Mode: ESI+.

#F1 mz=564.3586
87.045=19 "C4H7O2+"; 89.060=100 "C4H9O2+"; 116.968=8; 133.086=48 "C6H13O3+"; 177.112=9 "C8H17O4+"; 195.036=36; 371.053=24; 547.332=38; 548.327=7; 564.358=22 "C24H54NO13+ (precursor)"
Tentatively dodecaethylene glycol, OCCOCCOCCOCCOCCOCCOCCOCCOCCOCCOCCOCCO (C24H50O13, [M+NH4]+). Likely class: Organooxygen compounds. Confidence 0.63. Elutes at 1361 s.
Possible structures for C24H50O13 [M+NH4]+ (probability): 0.63 dodecaethylene glycol, OCCOCCOCCOCCOCCOCCOCCOCCOCCOCCOCCOCCO; 0.37 not listed

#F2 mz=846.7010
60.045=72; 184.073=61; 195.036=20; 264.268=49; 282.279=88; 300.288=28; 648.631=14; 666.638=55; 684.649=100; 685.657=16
Precursor loses C6H10O5 to 684.649, C6H12O6 to 666.638. Elutes at 974 s.

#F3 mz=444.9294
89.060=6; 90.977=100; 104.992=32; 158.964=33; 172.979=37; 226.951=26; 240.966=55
Likely inorganic or metal-containing ion. Confidence 0.80. Elutes at 1283 s.

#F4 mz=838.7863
60.082=61; 67.055=32 "C5H7+"; 71.086=62 "C5H11+"; 81.071=57 "C6H9+"; 83.086=37 "C6H11+"; 85.102=38 "C6H13+"; 95.086=67 "C7H11+"; 109.102=49 "C8H13+"; 551.503=48; 565.518=100
Ion formula C52H104NO6+; adduct and structure open. Likely class: Glycerolipids. Confidence 0.98. Elutes at 1189 s.

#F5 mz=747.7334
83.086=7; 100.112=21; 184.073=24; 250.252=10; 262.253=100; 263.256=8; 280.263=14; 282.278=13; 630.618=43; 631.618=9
Tentative composition C48H95N2O3+. Elutes at 1002 s.

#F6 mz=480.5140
57.071=3 "C4H9+"; 71.086=3 "C5H11+"; 85.102=1 "C6H13+"; 89.060=1; 92.022=2; 102.092=1 "C5H12NO+"; 172.169=10 "C10H22NO+"; 339.289=2; 340.393=4; 480.513=100 "C32H66NO+ (precursor)"
C32H66NO+; most likely C32H65NO as [M+H]+. No structure assigned. Likely class: Fatty Acyls. Confidence 0.90. Elutes at 997 s.
Possible structures for C32H65NO [M+H]+ (probability): 0.15 CCCCCCCCCCCCCCCCCCCCCCN(C)C(=O)CCCCCCCC (in silico); 0.85 not listed

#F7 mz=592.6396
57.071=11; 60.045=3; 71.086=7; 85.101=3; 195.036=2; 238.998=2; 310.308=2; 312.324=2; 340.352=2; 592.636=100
Low-mass fragments fit 85.101 C6H13+, 71.086 C5H11+, 60.045 C2H6NO+. Elutes at 1112 s.

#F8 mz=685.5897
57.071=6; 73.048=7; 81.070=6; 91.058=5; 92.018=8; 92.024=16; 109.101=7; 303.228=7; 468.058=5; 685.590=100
Ion formula C46H78NaO2+; adduct and structure open. This scan alone may not settle the call. Elutes at 1156 s.

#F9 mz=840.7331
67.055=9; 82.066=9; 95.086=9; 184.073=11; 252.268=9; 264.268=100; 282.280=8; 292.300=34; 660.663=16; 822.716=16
Low-mass fragments fit 95.086 C7H11+, 82.066 C5H8N+. Elutes at 1022 s.

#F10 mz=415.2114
92.020=24; 110.901=5; 119.086=100 "C9H11+"; 128.954=17; 211.217=5; 211.239=4; 229.879=4
Tentative composition C24H31O6+. Confidence 0.86. Elutes at 1285 s.
Possible structures (probability): 0.30 Schizandrin, COc1cc2c(c(OC)c1OC)-c1c(cc(OC)c(OC)c1OC)CC(C)(O)C(C)C2 as [M+H-H2O]+; 0.07 Dimethyldibenzylidene sorbitol, Cc1ccc(C2OC3COC(c4ccc(C)c(C)c4)OC3C(C(O)CO)O2)cc1C as [M+H]+; 0.04 CCc1ccc(C2OC3COC(c4ccc(CC)cc4)OC3C(C(O)CO)O2)cc1 as [M+H]+; 0.59 not listed

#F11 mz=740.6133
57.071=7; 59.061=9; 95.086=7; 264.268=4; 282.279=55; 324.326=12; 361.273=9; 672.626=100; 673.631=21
Low-mass fragments fit 95.086 C7H11+, 59.061 C2H7N2+. Elutes at 1029 s.

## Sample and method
Organism: Homo sapiens
Mass spectrometer: Q-Exactive MS
Study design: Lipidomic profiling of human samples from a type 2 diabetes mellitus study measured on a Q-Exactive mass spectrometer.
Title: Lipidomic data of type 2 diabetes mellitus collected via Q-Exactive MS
